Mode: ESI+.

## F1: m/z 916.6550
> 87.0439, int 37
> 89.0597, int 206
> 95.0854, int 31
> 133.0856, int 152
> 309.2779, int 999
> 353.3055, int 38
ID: Likely CCCCCCCCC=CCCCCCCCC(=O)OCCOCCOCCOCCOCCOCCOCCOCCOCCOCCOCCOCCOCCOCCO or a close isomer (C46H90O16, [M+NH4]+). Elutes at 6.6 min.
Peak formulas, by exact mass: 309.2779 C20H37O2+ | 133.0856 C6H13O3+ | 89.0597 C4H9O2+
Ranked candidates for C46H90O16 [M+NH4]+: CCCCCCCCC=CCCCCCCCC(=O)OCCOCCOCCOCCOCCOCCOCCOCCOCCOCCOCCOCCOCCOCCO (0.75) | none of these (0.25)

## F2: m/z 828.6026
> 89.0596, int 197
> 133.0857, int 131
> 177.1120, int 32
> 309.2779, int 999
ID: [M+NH4]+ of C42H82O14; a weak lead is CCCCCCCCC=CCCCCCCCC(=O)OCCOCCOCCOCCOCCOCCOCCOCCOCCOCCOCCOCCO or something close to it. Elutes at 6.6 min.
Peak formulas, by exact mass: 309.2779 C20H37O2+ | 133.0857 C6H13O3+ | 89.0596 C4H9O2+
Ranked candidates for C42H82O14 [M+NH4]+: CCCCCCCCC=CCCCCCCCC(=O)OCCOCCOCCOCCOCCOCCOCCOCCOCCOCCOCCOCCO (0.68) | none of these (0.32)

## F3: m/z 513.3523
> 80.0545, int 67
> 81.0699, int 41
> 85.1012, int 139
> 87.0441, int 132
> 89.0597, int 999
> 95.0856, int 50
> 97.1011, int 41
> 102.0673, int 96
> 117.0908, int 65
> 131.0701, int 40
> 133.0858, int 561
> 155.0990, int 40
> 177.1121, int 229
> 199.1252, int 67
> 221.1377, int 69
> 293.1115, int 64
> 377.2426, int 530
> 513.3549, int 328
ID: Fragments with one fitting formula: 133.0858 C6H13O3+, 117.0908 C6H13O2+, 95.0856 C7H11+, 89.0597 C4H9O2+, 87.0441 C4H7O2+, 85.1012 C6H13+. Elutes at 6.7 min.

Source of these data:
Organism or sample type: Homo sapiens
Acquired on: Q Exactive
Study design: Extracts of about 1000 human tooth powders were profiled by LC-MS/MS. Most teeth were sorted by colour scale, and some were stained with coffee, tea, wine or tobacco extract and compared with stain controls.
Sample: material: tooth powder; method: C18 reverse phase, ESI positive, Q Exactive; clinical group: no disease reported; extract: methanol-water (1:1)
Data set: phase2 1000 teeth
Accession: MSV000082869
